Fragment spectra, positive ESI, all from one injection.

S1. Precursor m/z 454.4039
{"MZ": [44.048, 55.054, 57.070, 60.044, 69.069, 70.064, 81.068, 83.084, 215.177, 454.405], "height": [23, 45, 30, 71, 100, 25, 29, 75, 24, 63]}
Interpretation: Tentative composition C31H52NO+. It comes off at 8.0 min.
Possible structures for C31H51NO [M+H]+ (probability): CCC(C=CC(C)C1CCC2C3CC=C4CC(NC(C)=O)CCC4(C)C3CCC12C)C(C)C (in silico), p=7% | C=C(C)C(=O)NC1CCC2(C)C(=CCC3C2CCC2(C)C(C(C)CCCC(C)C)CCC32)C1, p=4% | not listed, p=89%
Annotated peaks: 55.054 C4H7+ | 57.070 C4H9+ | 60.044 C2H6NO+ | 69.069 C5H9+ | 70.064 C4H8N+ | 83.084 C6H11+ | 454.405 C31H52NO+ precursor

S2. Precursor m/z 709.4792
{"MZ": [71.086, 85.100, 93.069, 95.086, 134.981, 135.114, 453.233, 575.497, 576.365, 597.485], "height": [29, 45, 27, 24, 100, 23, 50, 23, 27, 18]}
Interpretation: [M+Na]+ of C38H71O8P; a weak lead is CCCCCC=CCC=CCCCCCCCC(=O)OC(COC(=O)CCCCCCCCCCCCCCC)COP(=O)(O)OC or something close to it. It comes off at 8.1 min.
Possible structures for C38H71O8P [M+Na]+ (probability): CCCCCC=CCC=CCCCCCCCC(=O)OC(COC(=O)CCCCCCCCCCCCCCC)COP(=O)(O)OC, p=15% | CCCC=CCC=CCCCCCCCC(=O)OC(COC(=O)CCCCCCCCCCCCCCCCC)COP(=O)(O)OC, p=7% | CCCCCC=CCCCCCCCC(=O)OCC(COP(=O)(O)OC)OC(=O)CCCCCCCC=CCCCCCCCCC, p=7% | CCCCC=CCCCCCCCCCC(=O)OC(COC(=O)CCCCCCCCCC=CCCCCCC)COP(=O)(O)OC, p=7% | CCCC=CCCCCCCCC(=O)OCC(COP(=O)(O)OC)OC(=O)CCCCCCCCCC=CCCCCCCCCC, p=5% | not listed, p=59%
Annotated peaks: 71.086 C5H11+ | 85.100 C6H13+ | 93.069 C7H9+ | 95.086 C7H11+ | 134.981 CH5NaO4P+ | 453.233 C22H39NaO6P+

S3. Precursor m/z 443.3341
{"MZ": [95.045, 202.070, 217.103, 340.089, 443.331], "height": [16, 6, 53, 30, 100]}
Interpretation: Tentative composition C23H48NaO6+. This scan alone may not settle the call. It comes off at 8.1 min.
Possible structures for C23H48O6 [M+Na]+ (probability): 2-[2-[2-[2-(2-tridecoxyethoxy)ethoxy]ethoxy]ethoxy]ethanol, CCCCCCCCCCCCCOCCOCCOCCOCCOCCO, p=19% | CC(C)CCCCCCCCCCOCCOCCOCCOCCOCCO, p=4% | not listed, p=77%
Annotated peaks: 217.103 C8H18NaO5+ | 443.331 C23H48NaO6+ precursor

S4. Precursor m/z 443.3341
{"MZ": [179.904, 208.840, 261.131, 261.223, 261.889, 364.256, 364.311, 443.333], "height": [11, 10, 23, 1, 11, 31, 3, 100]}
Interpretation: Tentative composition C23H48NaO6+. This scan alone may not settle the call. It comes off at 8.2 min.
Possible structures for C23H48O6 [M+Na]+ (probability): 2-[2-[2-[2-(2-tridecoxyethoxy)ethoxy]ethoxy]ethoxy]ethanol, CCCCCCCCCCCCCOCCOCCOCCOCCOCCO, p=11% | not listed, p=89%
Annotated peaks: 261.131 C10H22NaO6+ | 443.333 C23H48NaO6+ precursor

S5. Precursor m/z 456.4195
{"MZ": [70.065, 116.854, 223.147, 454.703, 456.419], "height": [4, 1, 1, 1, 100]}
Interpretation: Ion formula C31H54NO+; adduct and structure open. This scan alone may not settle the call. It comes off at 8.4 min.
Possible structures for C31H53NO [M+H]+ (probability): C=C(C)C(=O)NC1CCC2(C)C(CCC3C2CCC2(C)C(C(C)CCCC(C)C)CCC32)C1, p=7% | CCC(CCC(C)C1CCC2C3CC=C4CC(NC(C)=O)CCC4(C)C3CCC12C)C(C)C (in silico), p=5% | C=CC(=O)NC1CCC2(C)C(CCC3C2CCC2(C)C(C(C)CCC(C)C(C)C)CCC32)C1, p=5% | not listed, p=83%
Annotated peaks: 70.065 C4H8N+ | 223.147 C17H19+ | 456.419 C31H54NO+ precursor

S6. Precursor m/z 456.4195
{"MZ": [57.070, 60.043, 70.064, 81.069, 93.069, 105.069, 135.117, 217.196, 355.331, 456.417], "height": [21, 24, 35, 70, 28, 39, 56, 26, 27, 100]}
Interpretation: Tentative composition C31H54NO+. It comes off at 8.4 min.
Possible structures for C31H53NO [M+H]+ (probability): CCCC1CC2(C)C(=CCC3C2CCC2(C)C(C(C)CCCC(C)C)CCC32)CC1C(N)=O, p=13% | CC(C)CCCC(C)C1CCC2C3CCC4CC(=O)C(=CCN(C)C)CC4(C)C3CCC12C, p=7% | COCC12CCC(C)C(C)C1C1=CCC3C4(C)CCCNC(C)(C)C4CCC3(C)C1(C)CC2, p=4% | not listed, p=76%
Annotated peaks: 57.070 C4H9+ | 70.064 C4H8N+ | 81.069 C6H9+ | 93.069 C7H9+ | 105.069 C8H9+ | 135.117 C10H15+ | 217.196 C16H25+ | 456.417 C31H54NO+ precursor

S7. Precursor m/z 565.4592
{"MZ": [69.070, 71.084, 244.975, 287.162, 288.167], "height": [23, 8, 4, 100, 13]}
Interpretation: Fragments with one fitting formula: 71.084 C5H11+, 69.070 C5H9+. It comes off at 8.5 min.

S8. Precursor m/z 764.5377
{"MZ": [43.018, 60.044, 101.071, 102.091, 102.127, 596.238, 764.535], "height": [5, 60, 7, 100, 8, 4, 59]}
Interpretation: Fragments with one fitting formula: 102.127 C6H16N+, 101.071 C4H9N2O+, 60.044 C2H6NO+, 43.018 C2H3O+. It comes off at 8.6 min.

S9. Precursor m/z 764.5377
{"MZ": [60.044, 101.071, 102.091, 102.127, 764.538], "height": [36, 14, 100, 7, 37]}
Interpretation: Fragments with one fitting formula: 102.127 C6H16N+, 101.071 C4H9N2O+, 60.044 C2H6NO+. It comes off at 8.6 min.

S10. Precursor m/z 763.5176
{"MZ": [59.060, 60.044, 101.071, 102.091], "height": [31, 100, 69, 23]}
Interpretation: Fragments with one fitting formula: 101.071 C4H9N2O+, 60.044 C2H6NO+, 59.060 C2H7N2+. It comes off at 8.6 min.

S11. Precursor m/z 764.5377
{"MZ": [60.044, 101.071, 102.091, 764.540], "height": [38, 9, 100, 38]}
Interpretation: Fragments with one fitting formula: 101.071 C4H9N2O+, 60.044 C2H6NO+. It comes off at 8.7 min.

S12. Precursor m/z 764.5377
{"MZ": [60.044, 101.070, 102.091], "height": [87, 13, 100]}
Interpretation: Fragments with one fitting formula: 101.070 C4H9N2O+, 60.044 C2H6NO+. It comes off at 8.7 min.

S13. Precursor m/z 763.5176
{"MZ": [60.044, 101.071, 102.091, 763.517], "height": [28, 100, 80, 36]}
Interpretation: Fragments with one fitting formula: 101.071 C4H9N2O+, 60.044 C2H6NO+. It comes off at 8.7 min.

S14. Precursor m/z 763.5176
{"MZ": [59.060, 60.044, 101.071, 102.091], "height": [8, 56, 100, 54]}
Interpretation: Fragments with one fitting formula: 101.071 C4H9N2O+, 60.044 C2H6NO+, 59.060 C2H7N2+. It comes off at 8.7 min.

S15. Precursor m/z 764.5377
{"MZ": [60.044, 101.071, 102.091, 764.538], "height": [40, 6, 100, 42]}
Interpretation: Fragments with one fitting formula: 101.071 C4H9N2O+, 60.044 C2H6NO+. It comes off at 8.7 min.

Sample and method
Species: Thapsia garganica
Preparation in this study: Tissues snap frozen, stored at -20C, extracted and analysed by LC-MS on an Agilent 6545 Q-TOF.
Title: Thapsia Chemical Defense
